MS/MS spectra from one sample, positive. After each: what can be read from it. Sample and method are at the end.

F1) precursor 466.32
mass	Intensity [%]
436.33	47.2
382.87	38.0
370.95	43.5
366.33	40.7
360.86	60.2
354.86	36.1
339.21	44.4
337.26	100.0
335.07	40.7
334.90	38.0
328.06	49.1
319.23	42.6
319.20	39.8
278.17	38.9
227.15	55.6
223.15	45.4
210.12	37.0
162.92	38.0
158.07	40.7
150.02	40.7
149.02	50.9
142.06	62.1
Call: Tentative composition C26H44NO6+. This scan alone may not settle the call. Eluted at 239 s.

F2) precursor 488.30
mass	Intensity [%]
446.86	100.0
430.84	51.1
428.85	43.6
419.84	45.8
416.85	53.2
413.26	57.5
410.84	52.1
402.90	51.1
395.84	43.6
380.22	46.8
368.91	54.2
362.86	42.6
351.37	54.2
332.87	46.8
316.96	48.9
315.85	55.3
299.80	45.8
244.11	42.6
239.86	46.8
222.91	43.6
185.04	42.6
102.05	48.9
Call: Tentative composition C26H43NNaO6+. Another ion of the same compound would help confirm this. Eluted at 243 s.

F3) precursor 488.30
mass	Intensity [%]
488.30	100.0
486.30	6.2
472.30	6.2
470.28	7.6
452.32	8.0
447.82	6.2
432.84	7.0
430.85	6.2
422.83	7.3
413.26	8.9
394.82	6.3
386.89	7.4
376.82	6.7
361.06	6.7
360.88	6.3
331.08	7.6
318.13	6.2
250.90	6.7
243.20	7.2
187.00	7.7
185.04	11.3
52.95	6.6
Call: Tentative composition C26H43NNaO6+. Another ion of the same compound would help confirm this. Eluted at 263 s.

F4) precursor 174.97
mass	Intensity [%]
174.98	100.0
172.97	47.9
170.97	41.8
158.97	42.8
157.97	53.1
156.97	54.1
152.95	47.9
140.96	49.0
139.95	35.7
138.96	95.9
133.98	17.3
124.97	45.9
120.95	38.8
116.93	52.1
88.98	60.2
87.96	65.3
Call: Likely inorganic or metal-containing ion. (p = 0.65). Eluted at 292 s.

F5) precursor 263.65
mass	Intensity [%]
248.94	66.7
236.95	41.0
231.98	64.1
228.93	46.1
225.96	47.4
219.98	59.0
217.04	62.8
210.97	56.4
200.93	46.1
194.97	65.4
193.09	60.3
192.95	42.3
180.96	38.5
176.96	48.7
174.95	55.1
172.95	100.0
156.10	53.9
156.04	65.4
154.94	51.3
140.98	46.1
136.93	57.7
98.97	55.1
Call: Likely inorganic or metal-containing ion. (p = 0.65). Eluted at 395 s.

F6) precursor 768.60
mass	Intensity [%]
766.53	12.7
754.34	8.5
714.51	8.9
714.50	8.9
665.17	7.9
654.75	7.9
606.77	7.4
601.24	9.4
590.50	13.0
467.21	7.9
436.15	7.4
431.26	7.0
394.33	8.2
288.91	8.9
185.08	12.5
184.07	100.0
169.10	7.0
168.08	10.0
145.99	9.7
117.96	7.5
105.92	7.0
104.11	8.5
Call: Tentative composition C44H83NO7P+. (p = 0.71). Eluted at 399 s.

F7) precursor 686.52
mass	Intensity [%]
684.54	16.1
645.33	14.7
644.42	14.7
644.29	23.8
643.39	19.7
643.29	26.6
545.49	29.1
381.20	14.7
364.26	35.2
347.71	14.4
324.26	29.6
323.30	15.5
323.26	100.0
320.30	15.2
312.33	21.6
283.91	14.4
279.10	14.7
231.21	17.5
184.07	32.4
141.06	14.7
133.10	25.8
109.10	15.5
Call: Tentative composition C38H73NO7P+. Eluted at 546 s.

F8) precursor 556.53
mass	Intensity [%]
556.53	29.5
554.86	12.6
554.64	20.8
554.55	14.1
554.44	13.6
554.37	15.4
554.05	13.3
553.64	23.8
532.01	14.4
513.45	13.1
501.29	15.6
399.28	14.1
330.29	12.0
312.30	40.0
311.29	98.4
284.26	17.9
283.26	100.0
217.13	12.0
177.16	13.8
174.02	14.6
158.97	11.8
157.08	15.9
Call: Tentative composition C34H70NO4+. This scan alone may not settle the call. Eluted at 562 s.

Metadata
Organism listed for the study: Bryozoan and Tunicates
Acquired on: maXis
Preparation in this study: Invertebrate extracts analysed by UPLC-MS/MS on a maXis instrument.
Study design: Extracts of bryozoan and tunicate invertebrates from a reef were profiled by UPLC-MS/MS for molecular networking.
This injection: material: invertebrate extract (bryozoan or tunicate); method: UPLC-MS/MS, maXis
Study: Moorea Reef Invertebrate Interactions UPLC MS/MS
